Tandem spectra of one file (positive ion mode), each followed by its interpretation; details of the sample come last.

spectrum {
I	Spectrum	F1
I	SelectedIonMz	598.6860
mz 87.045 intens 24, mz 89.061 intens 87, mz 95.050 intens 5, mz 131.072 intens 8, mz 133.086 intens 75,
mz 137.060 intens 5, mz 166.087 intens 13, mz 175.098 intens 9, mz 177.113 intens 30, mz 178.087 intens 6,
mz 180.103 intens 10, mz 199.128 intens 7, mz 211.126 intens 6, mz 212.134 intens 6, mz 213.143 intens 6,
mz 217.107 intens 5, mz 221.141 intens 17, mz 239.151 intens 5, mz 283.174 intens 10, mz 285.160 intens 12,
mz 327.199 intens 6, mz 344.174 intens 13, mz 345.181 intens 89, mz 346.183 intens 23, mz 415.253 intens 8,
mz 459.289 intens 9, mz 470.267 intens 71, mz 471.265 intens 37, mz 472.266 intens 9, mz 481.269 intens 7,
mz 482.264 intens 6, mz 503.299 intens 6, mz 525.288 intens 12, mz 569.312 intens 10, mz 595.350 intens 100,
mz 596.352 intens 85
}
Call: Low-mass fragments fit 95.050 C6H7O+, 89.061 C4H9O2+, 87.045 C4H7O2+. Commonly read as 89.061 (polyethylene glycol unit), though other structures fit. Formula: undetermined. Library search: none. It comes off at 3.7 min.

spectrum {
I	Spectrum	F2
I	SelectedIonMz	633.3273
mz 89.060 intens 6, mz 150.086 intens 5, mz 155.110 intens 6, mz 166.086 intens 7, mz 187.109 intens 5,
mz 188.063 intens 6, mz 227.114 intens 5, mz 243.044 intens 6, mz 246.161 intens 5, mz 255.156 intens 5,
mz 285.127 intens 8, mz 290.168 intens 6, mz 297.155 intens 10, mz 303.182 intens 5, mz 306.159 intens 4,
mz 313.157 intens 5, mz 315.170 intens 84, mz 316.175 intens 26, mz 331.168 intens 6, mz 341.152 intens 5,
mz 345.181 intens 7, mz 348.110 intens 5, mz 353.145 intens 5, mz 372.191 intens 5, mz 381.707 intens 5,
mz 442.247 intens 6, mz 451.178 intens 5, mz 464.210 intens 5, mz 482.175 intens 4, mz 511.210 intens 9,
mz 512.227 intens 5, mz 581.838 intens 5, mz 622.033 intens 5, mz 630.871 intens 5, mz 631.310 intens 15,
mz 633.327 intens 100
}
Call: C33H46N4NaO7+; most likely C33H46N4O7 as [M+Na]+. No structure assigned. Likely class: Tetrapyrroles and derivatives. This ion alone may not settle the call. (p = 0.79). It comes off at 4.3 min.
Assigned peaks: 187.109 = C8H15N2O3+; 246.161 = C14H20N3O+; 255.156 = C9H23N2O6+; 285.127 = C19H18NaO+; 297.155 = C11H22N4NaO4+; 306.159 = C17H21N3NaO+; 315.170 = C16H24N2NaO3+; 348.110 = C17H18NO7+; 353.145 = C13H22N4NaO6+; 372.191 = C18H27N3NaO4+; 451.178 = C26H27O7+; 464.210 = C27H30NO6+; 633.327 = precursor

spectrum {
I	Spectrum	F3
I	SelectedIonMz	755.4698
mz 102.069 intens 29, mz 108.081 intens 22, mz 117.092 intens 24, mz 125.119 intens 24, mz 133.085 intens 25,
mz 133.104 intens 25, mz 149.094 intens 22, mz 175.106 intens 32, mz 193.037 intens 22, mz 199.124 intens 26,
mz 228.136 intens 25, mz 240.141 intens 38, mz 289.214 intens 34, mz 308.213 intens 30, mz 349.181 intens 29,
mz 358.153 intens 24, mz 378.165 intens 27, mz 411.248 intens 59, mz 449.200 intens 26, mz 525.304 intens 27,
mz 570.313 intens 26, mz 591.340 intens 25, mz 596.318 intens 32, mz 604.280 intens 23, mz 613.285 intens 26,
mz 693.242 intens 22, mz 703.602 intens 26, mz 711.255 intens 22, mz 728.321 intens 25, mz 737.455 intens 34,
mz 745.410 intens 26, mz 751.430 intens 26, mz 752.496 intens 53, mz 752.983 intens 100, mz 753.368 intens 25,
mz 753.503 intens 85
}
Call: Low-mass fragments fit 117.092 C6H13O2+, 108.081 C7H10N+. Formula: undetermined. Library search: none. It comes off at 5.0 min.

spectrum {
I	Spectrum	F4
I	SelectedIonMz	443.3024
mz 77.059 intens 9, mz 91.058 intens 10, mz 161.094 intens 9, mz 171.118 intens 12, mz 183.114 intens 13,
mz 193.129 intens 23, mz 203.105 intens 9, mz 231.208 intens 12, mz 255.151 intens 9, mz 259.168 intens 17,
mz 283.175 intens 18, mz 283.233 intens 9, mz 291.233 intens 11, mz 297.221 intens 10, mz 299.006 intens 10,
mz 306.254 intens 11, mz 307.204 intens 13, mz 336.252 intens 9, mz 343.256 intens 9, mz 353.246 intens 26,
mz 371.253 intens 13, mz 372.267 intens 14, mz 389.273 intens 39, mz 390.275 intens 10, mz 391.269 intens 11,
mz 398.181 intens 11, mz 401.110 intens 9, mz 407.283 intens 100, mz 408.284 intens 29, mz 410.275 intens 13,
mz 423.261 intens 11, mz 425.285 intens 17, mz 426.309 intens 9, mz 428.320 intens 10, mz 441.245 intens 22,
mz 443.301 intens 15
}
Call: Mass differences fit 2 H2O to 407.283, 3 H2O to 389.273. Low-mass fragments fit 171.118 C13H15+. Formula: undetermined. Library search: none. It comes off at 5.1 min.

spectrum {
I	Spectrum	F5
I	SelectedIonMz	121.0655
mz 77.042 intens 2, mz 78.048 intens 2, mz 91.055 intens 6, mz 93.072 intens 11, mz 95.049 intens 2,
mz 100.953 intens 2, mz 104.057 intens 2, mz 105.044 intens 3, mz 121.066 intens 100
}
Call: Ion formula C8H9O+; adduct and structure open. A better scan would help confirm this. It comes off at 4.5 min.

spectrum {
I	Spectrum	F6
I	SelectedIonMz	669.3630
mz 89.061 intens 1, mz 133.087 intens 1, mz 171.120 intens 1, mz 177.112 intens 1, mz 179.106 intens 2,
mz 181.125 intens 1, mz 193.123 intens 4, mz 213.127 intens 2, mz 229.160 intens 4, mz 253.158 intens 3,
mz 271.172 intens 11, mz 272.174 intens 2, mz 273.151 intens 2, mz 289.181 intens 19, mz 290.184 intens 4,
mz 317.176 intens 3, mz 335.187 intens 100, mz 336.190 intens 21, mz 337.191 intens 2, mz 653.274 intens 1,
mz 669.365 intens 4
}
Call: Best ion formula, uncertain: C38H53O10+. (p = 0.88). It comes off at 3.8 min.
Assigned peaks: 271.172 = C18H23O2+; 289.181 = C18H25O3+; 335.187 = C19H27O5+; 669.365 = precursor

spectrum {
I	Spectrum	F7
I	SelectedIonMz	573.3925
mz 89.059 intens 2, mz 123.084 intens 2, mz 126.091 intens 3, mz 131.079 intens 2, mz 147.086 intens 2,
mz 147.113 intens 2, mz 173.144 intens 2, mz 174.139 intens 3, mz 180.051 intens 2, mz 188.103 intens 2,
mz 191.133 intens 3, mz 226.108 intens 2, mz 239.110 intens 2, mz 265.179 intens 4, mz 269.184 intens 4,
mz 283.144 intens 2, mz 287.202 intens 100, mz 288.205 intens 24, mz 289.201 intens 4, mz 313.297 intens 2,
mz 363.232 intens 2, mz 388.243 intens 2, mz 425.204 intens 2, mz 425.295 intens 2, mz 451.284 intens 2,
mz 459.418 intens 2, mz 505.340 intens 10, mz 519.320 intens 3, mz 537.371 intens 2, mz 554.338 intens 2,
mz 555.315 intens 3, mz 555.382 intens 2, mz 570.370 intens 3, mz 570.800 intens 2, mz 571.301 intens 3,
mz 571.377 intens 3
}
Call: Possibly a dimer of the ion at 287.202. Formula: undetermined. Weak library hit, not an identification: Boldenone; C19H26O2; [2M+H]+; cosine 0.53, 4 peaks. It comes off at 4.7 min.

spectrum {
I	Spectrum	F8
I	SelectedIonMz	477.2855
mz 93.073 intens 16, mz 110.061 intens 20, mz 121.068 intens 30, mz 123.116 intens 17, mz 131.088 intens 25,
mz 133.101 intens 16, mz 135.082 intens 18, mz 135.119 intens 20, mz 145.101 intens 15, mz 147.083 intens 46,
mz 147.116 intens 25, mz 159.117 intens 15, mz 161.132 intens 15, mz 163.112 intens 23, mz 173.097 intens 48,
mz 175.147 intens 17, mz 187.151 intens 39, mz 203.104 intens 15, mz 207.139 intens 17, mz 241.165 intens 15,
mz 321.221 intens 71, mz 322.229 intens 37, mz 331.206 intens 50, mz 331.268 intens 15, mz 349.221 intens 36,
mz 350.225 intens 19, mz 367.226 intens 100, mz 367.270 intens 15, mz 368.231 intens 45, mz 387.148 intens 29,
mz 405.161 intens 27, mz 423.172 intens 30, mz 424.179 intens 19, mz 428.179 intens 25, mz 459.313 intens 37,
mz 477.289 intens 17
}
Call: Low-mass fragments fit 159.117 C12H15+, 145.101 C11H13+, 135.082 C9H11O+, 133.101 C10H13+, 110.061 C6H8NO+. Formula: undetermined. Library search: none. It comes off at 5.3 min.

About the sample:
Organism: Homo sapiens
MS platform: maXis impact HD
Run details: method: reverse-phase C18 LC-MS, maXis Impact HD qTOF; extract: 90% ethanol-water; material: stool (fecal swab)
Study: American Gut Phase 1 - Metabolomics
Keywords: human, stool, fecal, metabolome
